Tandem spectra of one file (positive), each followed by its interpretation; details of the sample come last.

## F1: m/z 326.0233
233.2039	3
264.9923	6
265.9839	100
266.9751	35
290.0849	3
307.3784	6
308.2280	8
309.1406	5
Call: Reads as inorganic or metal-containing ion. Confidence 0.80. It comes off at 5271 s.

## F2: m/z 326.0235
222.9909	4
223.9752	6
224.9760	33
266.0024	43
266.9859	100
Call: Reads as inorganic or metal-containing ion. Confidence 0.80. It comes off at 5332 s.

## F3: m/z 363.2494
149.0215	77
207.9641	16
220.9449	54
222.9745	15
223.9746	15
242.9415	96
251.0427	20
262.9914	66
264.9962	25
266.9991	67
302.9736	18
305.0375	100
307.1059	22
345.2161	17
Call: No confident formula. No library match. It comes off at 5338 s.

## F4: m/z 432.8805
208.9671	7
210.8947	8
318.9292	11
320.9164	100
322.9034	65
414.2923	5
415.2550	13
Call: Reads as inorganic or metal-containing ion. A better scan would help confirm this. Confidence 0.78. It comes off at 5311 s.

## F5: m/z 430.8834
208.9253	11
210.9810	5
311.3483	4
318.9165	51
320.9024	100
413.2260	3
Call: Reads as inorganic or metal-containing ion. A better scan would help confirm this. Confidence 0.78. It comes off at 5388 s.

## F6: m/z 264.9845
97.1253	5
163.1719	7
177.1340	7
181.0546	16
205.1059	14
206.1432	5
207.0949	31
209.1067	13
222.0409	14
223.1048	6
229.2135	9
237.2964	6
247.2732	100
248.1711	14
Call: Reads as inorganic or metal-containing ion. A better scan would help confirm this. Confidence 0.78. It comes off at 5272 s.

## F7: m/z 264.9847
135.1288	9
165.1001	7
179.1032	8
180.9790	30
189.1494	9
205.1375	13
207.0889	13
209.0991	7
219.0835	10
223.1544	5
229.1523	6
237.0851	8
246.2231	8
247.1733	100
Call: Reads as inorganic or metal-containing ion. A better scan would help confirm this. Confidence 0.78. It comes off at 5334 s.

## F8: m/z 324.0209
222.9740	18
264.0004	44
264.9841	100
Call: Precursor loses C2H4O2 to 264.0004. Candidate ion formulas, none certain: C18H8ClFNO2+, score 0.62; C10H14NO7S2+, score 0.23. If right, neutral C18H7ClFNO2, [M+H]+. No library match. It comes off at 5327 s.

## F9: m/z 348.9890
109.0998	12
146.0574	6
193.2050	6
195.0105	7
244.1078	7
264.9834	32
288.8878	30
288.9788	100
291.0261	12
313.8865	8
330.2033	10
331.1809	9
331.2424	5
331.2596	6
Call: Reads as inorganic or metal-containing ion. A better scan would help confirm this. Confidence 0.77. It comes off at 5291 s.

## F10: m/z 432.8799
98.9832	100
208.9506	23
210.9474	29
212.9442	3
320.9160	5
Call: Reads as inorganic or metal-containing ion. Confidence 0.80. It comes off at 5372 s.

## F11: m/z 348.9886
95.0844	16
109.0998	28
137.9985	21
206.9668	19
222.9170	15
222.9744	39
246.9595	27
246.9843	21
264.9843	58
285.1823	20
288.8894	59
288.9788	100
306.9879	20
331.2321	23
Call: Reads as inorganic or metal-containing ion. Confidence 0.80. It comes off at 5361 s.

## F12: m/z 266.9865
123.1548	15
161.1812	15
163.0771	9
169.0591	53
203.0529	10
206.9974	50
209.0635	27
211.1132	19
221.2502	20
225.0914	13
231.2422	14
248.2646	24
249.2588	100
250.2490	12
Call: Reads as inorganic or metal-containing ion. A better scan would help confirm this. Confidence 0.78. It comes off at 5380 s.

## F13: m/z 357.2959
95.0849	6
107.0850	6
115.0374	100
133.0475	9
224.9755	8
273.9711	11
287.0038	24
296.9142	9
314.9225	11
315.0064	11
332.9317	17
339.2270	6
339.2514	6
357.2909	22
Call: Fragments with one fitting formula: 107.0850 C8H11+, 95.0849 C7H11+. No confident formula. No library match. It comes off at 5365 s.

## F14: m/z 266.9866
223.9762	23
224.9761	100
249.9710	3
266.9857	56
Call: Reads as inorganic or metal-containing ion. Confidence 0.80. It comes off at 5318 s.

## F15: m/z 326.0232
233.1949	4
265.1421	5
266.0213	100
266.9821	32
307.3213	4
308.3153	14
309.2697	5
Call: Reads as inorganic or metal-containing ion. A better scan would help confirm this. Confidence 0.78. It comes off at 5394 s.

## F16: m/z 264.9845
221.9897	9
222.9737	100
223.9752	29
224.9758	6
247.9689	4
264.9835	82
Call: Reads as inorganic or metal-containing ion. Confidence 0.80. It comes off at 5395 s.

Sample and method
Species: Homo sapiens
Mass spectrometer: LTQ Orbitrap Velos
This injection: strain: Calu-3; method: lipidomics LC-MS/MS, positive mode, C18 column, LTQ Orbitrap Velos; treatment: mock infection; extract: MPLEx chloroform/methanol, organic phase (lipids); time: 48 h; material: cultured lung cells, lipid extract
Study: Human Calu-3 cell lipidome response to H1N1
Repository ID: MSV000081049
